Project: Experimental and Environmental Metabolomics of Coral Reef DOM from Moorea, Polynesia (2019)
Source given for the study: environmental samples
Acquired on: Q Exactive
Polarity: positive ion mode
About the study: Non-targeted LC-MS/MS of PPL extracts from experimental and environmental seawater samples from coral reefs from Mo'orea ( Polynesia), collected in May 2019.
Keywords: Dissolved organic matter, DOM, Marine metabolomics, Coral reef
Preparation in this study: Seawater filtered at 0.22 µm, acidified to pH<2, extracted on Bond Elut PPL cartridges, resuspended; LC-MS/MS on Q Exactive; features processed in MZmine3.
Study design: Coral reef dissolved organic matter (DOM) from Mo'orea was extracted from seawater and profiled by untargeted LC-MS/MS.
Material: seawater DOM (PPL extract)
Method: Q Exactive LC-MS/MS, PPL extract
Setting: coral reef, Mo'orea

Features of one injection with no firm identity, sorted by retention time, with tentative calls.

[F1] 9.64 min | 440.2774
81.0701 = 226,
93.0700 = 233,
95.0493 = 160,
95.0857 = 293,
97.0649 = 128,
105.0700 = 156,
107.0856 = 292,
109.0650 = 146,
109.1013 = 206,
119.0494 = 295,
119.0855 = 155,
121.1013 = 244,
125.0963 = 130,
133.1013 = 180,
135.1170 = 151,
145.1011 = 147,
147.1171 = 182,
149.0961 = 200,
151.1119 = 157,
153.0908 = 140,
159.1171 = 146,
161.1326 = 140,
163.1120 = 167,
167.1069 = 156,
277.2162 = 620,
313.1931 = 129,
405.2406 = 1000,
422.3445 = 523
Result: Mass differences fit H2O + NH3 to 405.2406. By mass alone: 167.1069 C10H15O2+, 163.1120 C11H15O+, 161.1326 C12H17+, 159.1171 C12H15+, 151.1119 C10H15O+, 149.0961 C10H13O+, 147.1171 C11H15+, 145.1011 C11H13+, 135.1170 C10H15+, 133.1013 C10H13+, 125.0963 C8H13O+, 121.1013 C9H13+, 119.0855 C9H11+, 109.1013 C8H13+, 109.0650 C7H9O+, 107.0856 C8H11+, 105.0700 C8H9+, 97.0649 C6H9O+, 95.0857 C7H11+, 95.0493 C6H7O+, 93.0700 C7H9+, 81.0701 C6H9+.

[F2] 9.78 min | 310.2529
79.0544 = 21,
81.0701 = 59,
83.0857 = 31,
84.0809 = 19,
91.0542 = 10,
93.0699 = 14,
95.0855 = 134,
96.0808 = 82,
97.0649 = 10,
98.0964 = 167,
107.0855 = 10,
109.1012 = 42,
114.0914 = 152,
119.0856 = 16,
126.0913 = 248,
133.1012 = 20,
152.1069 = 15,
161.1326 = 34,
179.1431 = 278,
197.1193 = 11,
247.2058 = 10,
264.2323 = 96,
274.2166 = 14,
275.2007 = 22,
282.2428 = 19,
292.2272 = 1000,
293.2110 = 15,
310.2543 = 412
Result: By mass alone: 98.0964 C6H12N+, 96.0808 C6H10N+, 95.0855 C7H11+, 81.0701 C6H9+.

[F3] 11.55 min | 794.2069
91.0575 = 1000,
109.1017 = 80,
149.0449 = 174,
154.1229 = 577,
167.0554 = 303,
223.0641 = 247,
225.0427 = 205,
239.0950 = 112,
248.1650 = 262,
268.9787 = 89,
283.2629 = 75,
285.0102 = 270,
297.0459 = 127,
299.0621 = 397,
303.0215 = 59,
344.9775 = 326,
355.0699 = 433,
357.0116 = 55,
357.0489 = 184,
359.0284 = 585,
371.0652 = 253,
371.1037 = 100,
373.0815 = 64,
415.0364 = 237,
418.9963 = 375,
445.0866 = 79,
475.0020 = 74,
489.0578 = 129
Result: Likely siloxane background ion.

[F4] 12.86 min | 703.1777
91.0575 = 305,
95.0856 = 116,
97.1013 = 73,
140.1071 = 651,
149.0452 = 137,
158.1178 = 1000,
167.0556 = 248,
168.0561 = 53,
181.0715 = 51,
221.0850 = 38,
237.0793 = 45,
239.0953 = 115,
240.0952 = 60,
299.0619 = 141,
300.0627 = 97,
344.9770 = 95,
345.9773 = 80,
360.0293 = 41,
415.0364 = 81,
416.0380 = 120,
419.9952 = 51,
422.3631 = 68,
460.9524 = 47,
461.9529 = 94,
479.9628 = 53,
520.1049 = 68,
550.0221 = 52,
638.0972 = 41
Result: By mass alone: 158.1178 C8H16NO2+, 140.1071 C8H14NO+, 97.1013 C7H13+, 95.0856 C7H11+.

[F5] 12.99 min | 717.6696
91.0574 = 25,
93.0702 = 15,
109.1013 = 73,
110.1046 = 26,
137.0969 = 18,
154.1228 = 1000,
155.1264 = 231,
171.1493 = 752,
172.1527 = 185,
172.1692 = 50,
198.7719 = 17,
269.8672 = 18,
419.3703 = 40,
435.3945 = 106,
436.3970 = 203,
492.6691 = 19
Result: By mass alone: 171.1493 C9H19N2O+, 154.1228 C9H16NO+, 109.1013 C8H13+.

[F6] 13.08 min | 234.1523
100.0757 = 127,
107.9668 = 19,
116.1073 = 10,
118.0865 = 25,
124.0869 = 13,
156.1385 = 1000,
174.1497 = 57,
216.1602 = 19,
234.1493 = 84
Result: Best ion formula, uncertain: C11H24NO2S+.
Fragment ions: 174.1497: C9H20NO2+ (C2H4S lost) | 156.1385: C9H18NO+ (C2H6OS lost) | 100.0757: C5H10NO+

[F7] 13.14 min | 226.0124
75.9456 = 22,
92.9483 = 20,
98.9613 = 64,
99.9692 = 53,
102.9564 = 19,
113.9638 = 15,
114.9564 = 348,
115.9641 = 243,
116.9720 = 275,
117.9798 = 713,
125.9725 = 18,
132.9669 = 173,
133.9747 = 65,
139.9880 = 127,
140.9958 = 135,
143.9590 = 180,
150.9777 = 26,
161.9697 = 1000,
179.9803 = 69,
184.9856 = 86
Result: Likely inorganic or metal-containing ion.
